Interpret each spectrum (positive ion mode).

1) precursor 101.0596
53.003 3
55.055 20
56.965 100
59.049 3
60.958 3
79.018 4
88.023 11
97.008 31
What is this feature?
Ion C5H9O2+, likely [M+H]+ of C5H8O2; structure open. Some main peaks are unassigned, so the spectrum may be mixed. Retention time: 246 s.

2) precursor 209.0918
51.023 58 C4H3+
56.965 100
57.070 55 C4H9+
94.065 99 C6H8N+ (piece *c1ccccc1N)
95.049 53 C6H7O+
118.065 43 C8H8N+ (loss of C2H5NO3)
120.044 38 C7H6NO+ (piece *C(=O)c1ccccc1N)
141.001 39
146.060 63 C9H8NO+ (loss of CH5NO2)
192.066 69 C10H10NO3+ (loss of NH3)
What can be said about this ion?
Kynurenine, Nc1ccccc1C(=O)CC(N)C(=O)O; C10H12N2O3, [M+H]+. No standard was run. Class: Organooxygen compounds. Confidence 0.99. Retention time: 183 s.
Possible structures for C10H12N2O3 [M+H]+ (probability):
Kynurenine, Nc1ccccc1C(=O)CC(N)C(=O)O 0.99
none of these 0.01

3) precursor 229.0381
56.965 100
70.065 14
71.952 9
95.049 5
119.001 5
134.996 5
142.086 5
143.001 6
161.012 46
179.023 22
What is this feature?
Probably not a sample metabolite as such: calcium adduct ion, CaC8H13O5+. Confidence 0.54. Retention time: 116 s.

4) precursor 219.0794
50.016 37 C4H2+•
51.023 62 C4H3+
53.039 51 C4H5+
56.965 24
58.065 40 C3H8N+
95.049 100 C6H7O+
99.026 26 C5H7S+
105.045 19 C6H5N2+
141.000 43 C6H5O2S+ (loss of C2H10N2O)
219.080 21 precursor
Annotation?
Ion formula probably C8H15N2O3S+. This spectrum alone may not be enough to confirm it. Confidence 0.75. Retention time: 160 s.
Possible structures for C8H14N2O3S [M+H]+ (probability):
CC1(C)NC(C(=O)NCC(=O)O)CS1 (in silico) 0.13
CCC1NC(C(=O)NCC(=O)O)CS1 (in silico) 0.03
none of these 0.84

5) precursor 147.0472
56.965 50
58.066 7
61.011 100 C2H5S+ (loss of C4H6O2)
65.039 7 C5H5+ (loss of CH6O2S)
87.044 31 C4H7O2+ (loss of C2H4S)
91.054 24
97.008 56
101.005 10 C4H5OS+ (loss of C2H6O)
119.016 25 C4H7O2S+ (loss of C2H4)
119.085 8
Best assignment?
Ion formula probably C6H11O2S+. This spectrum alone may not be enough to confirm it. Confidence 0.75. Retention time: 134 s.

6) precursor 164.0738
56.965 100
57.070 46 C4H9+
61.011 60 C2H5S+
63.943 35
73.011 7 C3H5S+ (loss of C3H9NO2)
87.044 21 C4H7O2+ (loss of C2H7NS)
116.966 48
119.016 27 C4H7O2S+ (loss of C2H7N)
139.982 19
147.047 79 C6H11O2S+ (loss of NH3)
Best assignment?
Ion formula probably C6H14NO2S+. This spectrum alone may not be enough to confirm it. Confidence 0.84. Retention time: 134 s.

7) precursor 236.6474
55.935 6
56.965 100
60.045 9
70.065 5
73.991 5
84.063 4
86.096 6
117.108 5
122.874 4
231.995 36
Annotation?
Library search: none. No formula scored well. Retention time: 253 s.

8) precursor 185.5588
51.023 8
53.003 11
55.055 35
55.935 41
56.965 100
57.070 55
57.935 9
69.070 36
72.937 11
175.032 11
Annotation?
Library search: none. No formula scored well. Retention time: 140 s.

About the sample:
Sample origin: Homo sapiens
Acquired on: Q Exactive
Material: plasma
Clinical group: first episode psychosis
Title: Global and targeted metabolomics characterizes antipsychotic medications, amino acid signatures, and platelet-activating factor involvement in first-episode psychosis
